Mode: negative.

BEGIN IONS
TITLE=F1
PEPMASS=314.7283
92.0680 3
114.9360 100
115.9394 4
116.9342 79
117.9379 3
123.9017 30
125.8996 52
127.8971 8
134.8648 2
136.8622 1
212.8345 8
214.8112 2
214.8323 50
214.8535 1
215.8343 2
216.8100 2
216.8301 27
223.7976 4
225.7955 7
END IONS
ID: Reads as inorganic or metal-containing ion. Confidence 0.80. Observed at 2.4 min. Collision energy 77.

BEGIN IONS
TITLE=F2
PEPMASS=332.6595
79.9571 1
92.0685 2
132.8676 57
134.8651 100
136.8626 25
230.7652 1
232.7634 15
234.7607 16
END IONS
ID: Reads as inorganic or metal-containing ion. Confidence 0.80. Observed at 2.4 min. Collision energy 77.

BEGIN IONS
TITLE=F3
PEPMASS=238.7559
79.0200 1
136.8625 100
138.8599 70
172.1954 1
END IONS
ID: Reads as inorganic or metal-containing ion. Confidence 0.65. Observed at 2.3 min. Collision energy 77.

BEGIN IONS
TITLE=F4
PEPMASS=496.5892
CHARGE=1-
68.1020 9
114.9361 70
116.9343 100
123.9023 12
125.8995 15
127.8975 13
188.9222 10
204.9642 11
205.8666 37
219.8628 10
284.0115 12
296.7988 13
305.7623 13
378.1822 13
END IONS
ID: Reads as inorganic or metal-containing ion. Confidence 0.80. Observed at 2.4 min. Collision energy 77.

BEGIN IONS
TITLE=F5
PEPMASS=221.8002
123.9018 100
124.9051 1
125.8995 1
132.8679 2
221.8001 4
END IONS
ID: Reads as inorganic or metal-containing ion. Confidence 0.80. Observed at 2.4 min. Collision energy 77.

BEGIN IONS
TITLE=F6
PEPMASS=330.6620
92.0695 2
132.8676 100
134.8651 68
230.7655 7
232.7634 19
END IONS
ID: Reads as inorganic or metal-containing ion. Confidence 0.80. Observed at 2.4 min. Collision energy 77.

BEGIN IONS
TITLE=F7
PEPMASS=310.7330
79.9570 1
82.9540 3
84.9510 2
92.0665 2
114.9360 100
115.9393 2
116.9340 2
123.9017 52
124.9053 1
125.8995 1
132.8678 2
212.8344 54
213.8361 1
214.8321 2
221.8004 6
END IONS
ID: Reads as inorganic or metal-containing ion. Confidence 0.80. Observed at 2.4 min. Collision energy 77.

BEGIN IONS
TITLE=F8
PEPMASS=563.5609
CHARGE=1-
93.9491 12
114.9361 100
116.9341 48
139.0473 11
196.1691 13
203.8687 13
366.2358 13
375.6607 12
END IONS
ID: Reads as inorganic or metal-containing ion. Confidence 0.80. Observed at 2.4 min. Collision energy 77.

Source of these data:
MS platform: Thermo Q Exactive Orbitrap
Method: MS/MS negative mode
Run type: pooled QC
Sample: material: Cultured cells; chromatography: HILIC; SeQuant ZIC-pHILIC (150 x 4.2 mm, 5 um)
Title: Chemoresistant Cancer Cell Lines are Characterized by Migratory, Amino Acid Metabolism, Protein Catabolism and IFN1 Signalling Perturbations
